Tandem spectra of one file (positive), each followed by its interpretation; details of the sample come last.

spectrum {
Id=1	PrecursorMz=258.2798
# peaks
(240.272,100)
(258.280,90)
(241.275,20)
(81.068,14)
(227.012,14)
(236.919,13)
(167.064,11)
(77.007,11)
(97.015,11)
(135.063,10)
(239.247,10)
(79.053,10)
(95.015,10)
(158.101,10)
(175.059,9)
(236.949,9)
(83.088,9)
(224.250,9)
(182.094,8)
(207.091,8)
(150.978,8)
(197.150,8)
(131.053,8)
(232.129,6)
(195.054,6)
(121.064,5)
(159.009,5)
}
The ion is C16H36NO+. RT = 261 s

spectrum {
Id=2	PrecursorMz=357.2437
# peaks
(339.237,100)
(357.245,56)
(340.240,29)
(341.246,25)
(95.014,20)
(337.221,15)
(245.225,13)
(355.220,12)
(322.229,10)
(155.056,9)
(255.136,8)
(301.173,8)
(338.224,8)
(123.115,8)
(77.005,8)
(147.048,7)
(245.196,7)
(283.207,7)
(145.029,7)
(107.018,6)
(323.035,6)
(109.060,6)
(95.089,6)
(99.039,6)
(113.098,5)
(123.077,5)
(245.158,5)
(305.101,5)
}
Best ion formula, uncertain: C23H33O3+. This scan alone may not settle the call. RT = 261 s

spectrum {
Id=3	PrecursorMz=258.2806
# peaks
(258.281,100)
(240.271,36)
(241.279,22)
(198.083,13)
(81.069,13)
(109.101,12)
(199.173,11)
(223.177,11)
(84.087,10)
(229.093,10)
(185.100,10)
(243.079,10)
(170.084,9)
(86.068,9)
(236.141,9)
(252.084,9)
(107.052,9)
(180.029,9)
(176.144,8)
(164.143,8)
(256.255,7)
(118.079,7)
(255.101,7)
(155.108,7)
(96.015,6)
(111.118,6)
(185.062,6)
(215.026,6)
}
Best ion formula, uncertain: C16H36NO+. RT = 262 s

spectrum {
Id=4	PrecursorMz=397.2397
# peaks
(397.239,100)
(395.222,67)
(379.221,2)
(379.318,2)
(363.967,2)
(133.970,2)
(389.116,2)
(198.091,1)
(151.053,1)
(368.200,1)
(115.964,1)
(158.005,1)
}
Best ion formula, uncertain: C26H29N4+. RT = 262 s

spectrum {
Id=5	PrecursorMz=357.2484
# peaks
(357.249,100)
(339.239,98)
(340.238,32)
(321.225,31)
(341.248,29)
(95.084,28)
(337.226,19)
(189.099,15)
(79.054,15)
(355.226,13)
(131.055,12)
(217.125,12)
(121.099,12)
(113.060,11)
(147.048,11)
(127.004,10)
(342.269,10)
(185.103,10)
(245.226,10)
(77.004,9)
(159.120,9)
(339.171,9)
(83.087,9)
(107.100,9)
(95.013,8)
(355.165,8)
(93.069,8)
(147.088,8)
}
Neutral losses: H2O to 339.239. Small ions: 95.013 C5H3O2+, 79.054 C6H7+. RT = 262 s

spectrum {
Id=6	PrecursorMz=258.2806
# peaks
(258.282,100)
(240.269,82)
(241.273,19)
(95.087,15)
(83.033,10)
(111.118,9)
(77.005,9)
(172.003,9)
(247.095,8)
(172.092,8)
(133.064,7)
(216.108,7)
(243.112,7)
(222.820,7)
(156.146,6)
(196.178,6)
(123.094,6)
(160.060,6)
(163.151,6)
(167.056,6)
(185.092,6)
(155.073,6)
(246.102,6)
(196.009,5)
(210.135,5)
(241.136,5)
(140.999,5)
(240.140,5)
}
Neutral losses: H2O to 240.269. Candidate ion formulas, none certain: C16H36NO+, score 0.34. RT = 263 s

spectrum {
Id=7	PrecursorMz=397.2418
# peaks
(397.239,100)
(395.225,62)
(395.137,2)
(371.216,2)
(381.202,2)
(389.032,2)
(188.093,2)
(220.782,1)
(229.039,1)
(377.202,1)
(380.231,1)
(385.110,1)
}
Candidate ion formulas, none certain: C18H37O9+, score 0.45. RT = 263 s

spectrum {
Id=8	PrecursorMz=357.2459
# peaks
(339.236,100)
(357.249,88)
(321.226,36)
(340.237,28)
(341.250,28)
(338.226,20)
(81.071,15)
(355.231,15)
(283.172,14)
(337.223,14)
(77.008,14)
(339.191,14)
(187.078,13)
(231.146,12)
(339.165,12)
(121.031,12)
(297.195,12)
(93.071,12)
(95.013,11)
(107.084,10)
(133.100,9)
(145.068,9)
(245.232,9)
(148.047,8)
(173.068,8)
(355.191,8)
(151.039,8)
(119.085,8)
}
Neutral losses: H2O to 339.236, 2 H2O to 321.226. Small ions: 95.013 C5H3O2+, 81.071 C6H9+. Candidate ion formulas, none certain: C20H37O3S+, score 0.43. RT = 263 s

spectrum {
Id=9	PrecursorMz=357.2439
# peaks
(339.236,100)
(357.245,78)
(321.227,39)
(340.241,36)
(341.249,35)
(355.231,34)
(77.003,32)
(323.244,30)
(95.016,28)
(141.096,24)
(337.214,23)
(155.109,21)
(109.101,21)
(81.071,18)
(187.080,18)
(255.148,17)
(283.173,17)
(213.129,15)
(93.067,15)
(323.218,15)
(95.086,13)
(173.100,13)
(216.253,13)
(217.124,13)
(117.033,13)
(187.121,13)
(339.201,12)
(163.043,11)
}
Best ion formula, uncertain: C23H33O3+. RT = 264 s

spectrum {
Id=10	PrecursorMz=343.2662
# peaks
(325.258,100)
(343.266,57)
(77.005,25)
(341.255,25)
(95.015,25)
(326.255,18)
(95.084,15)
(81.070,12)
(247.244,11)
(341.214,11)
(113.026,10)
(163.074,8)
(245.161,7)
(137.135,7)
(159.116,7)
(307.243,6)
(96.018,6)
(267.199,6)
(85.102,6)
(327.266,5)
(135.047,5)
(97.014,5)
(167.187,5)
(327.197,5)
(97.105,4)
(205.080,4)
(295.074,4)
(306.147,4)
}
Small ions: 85.102 C6H13+, 81.070 C6H9+. Candidate ion formulas, none certain: C20H39O2S+, score 0.09. RT = 265 s

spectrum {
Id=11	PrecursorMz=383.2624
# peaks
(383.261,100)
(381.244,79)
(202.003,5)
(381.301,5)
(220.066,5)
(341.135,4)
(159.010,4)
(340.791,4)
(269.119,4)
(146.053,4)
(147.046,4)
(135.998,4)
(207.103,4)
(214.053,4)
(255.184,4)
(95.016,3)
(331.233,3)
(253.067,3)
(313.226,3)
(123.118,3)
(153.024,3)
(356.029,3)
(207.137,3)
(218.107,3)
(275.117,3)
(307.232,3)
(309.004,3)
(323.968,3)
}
Candidate ion formulas, none certain: C22H39O3S+, score 0.16. RT = 265 s

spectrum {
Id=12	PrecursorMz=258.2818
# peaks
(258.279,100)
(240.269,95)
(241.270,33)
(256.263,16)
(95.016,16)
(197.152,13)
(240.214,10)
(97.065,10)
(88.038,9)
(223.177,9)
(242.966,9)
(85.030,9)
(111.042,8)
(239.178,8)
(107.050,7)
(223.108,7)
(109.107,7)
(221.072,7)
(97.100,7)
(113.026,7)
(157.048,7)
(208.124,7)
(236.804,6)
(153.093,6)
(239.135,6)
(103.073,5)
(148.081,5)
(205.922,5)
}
Unknown. RT = 266 s

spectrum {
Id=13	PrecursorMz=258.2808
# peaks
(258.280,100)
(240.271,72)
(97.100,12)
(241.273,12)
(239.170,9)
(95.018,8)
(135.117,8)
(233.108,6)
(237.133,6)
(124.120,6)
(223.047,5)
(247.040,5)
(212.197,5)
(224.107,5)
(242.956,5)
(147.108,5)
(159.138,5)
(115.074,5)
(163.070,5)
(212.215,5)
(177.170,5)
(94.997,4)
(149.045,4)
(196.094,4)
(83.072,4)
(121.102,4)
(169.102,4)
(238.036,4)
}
Likely formula C16H35NO ([M+H]+, ion C16H36NO+). RT = 266 s.
Structure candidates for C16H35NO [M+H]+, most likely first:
1-aminohexadecan-2-ol, CCCCCCCCCCCCCCC(O)CN (0.20)
other (0.80)
Assigned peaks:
97.100 C7H13+ loss of C9H23NO
240.271 C16H34N+ loss of H2O
258.280 precursor

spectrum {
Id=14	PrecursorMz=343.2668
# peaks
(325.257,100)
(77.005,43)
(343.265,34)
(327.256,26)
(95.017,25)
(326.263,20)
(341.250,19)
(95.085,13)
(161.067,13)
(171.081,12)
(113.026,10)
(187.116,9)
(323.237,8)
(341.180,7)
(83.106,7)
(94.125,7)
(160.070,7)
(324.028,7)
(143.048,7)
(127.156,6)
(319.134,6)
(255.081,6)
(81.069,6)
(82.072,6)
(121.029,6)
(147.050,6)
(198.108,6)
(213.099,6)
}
Neutral losses: H2O to 325.257. Candidate ion formulas, none certain: C20H39O2S+, score 0.16. RT = 266 s

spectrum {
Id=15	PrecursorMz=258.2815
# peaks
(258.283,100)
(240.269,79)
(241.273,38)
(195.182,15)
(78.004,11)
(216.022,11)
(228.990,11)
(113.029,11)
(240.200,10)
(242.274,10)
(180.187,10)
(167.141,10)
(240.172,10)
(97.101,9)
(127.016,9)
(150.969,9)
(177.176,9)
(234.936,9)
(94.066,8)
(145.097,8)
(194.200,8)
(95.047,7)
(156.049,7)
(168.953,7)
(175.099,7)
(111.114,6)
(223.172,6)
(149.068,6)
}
No annotation. RT = 268 s

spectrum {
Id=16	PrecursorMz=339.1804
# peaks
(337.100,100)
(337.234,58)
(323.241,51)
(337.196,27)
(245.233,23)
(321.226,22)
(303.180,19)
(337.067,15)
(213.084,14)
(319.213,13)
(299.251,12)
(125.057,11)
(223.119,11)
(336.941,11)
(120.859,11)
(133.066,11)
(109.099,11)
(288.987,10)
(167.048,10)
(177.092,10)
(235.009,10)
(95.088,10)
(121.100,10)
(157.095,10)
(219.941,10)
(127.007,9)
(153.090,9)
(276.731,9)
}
Unknown. RT = 268 s

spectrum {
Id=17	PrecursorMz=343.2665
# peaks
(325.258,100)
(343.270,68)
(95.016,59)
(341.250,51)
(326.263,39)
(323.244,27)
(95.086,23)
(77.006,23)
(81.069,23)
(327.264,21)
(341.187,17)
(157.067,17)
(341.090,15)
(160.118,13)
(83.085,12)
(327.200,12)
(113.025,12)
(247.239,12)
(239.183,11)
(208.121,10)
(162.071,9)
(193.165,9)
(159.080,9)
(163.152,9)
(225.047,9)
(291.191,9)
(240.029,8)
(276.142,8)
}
Neutral losses: H2O to 325.258. Small ions: 95.086 C7H11+, 83.085 C6H11+. Candidate ion formulas, none certain: C20H39O2S+, score 0.15. RT = 268 s

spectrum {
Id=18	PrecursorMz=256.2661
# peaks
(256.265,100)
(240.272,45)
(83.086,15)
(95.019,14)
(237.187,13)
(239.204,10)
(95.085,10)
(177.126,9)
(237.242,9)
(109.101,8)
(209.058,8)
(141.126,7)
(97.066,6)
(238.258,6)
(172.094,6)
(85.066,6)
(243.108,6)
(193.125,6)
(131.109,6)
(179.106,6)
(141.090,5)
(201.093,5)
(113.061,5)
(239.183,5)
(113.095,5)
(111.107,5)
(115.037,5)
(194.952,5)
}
Small ions: 85.066 C5H9O+. RT = 270 s

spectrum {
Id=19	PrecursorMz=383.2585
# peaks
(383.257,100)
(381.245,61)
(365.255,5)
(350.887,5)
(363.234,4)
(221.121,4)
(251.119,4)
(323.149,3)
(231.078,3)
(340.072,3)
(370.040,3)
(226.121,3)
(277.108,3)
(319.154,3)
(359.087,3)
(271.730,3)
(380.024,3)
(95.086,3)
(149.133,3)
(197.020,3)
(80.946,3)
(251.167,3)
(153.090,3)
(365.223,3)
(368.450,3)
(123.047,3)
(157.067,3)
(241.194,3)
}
Best ion formula, uncertain: C25H35O3+. RT = 270 s

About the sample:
Acquired on: impact
Study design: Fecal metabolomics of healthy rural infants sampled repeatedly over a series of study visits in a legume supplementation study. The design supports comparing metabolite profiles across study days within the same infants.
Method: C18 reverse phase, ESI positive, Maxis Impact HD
Run type: blank
Dataset: Malawi Legume Study
Repository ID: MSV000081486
